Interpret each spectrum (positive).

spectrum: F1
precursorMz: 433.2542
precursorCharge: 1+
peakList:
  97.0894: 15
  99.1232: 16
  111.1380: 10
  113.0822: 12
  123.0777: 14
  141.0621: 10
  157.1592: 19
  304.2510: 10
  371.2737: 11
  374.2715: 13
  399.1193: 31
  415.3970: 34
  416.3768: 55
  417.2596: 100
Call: Fragments with one fitting formula: 113.0822 C4H9N4+. Observed at 6.1 min.

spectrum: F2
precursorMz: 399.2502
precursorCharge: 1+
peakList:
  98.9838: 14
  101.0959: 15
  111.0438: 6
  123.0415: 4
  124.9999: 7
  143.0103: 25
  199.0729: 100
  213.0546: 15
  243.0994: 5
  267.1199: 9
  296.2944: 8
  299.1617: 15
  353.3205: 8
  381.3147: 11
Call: Likely Tri(butoxyethyl)phosphate, CCCCOCCOP(=O)(OCCOCCCC)OCCOCCCC (C18H39O7P, [M+H]+). Likely class: Organic phosphoric acids and derivatives. Estimated probability 0.88. Observed at 23.4 min.
Annotated peaks: 98.9838 H4O4P+; 101.0959 C6H13O+ (piece *CCOCCCC); 111.0438 C6H7O2+; 124.9999 C2H6O4P+; 143.0103 C2H8O5P+; 199.0729 C6H16O5P+; 243.0994 C8H20O6P+; 299.1617 C12H28O6P+ (piece *OP(=O)(OCCOCCCC)OCCOCCCC)
Ranked candidates for C18H39O7P [M+H]+: Tri(butoxyethyl)phosphate, CCCCOCCOP(=O)(OCCOCCCC)OCCOCCCC, p=88%; none of these, p=12%

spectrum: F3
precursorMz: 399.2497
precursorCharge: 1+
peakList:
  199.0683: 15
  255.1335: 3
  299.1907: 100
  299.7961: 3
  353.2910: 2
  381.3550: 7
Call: The ion is C18H40O7P+. This scan alone may not settle the call. Some main peaks are unassigned, so the spectrum may be mixed. Observed at 26.5 min.

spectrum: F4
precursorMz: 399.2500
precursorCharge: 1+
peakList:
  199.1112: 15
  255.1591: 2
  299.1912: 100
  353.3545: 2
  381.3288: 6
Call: The ion is C18H40O7P+. This scan alone may not settle the call. Some main peaks are unassigned, so the spectrum may be mixed. Observed at 27.1 min.

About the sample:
Instrument: LTQ Velos ETD
Study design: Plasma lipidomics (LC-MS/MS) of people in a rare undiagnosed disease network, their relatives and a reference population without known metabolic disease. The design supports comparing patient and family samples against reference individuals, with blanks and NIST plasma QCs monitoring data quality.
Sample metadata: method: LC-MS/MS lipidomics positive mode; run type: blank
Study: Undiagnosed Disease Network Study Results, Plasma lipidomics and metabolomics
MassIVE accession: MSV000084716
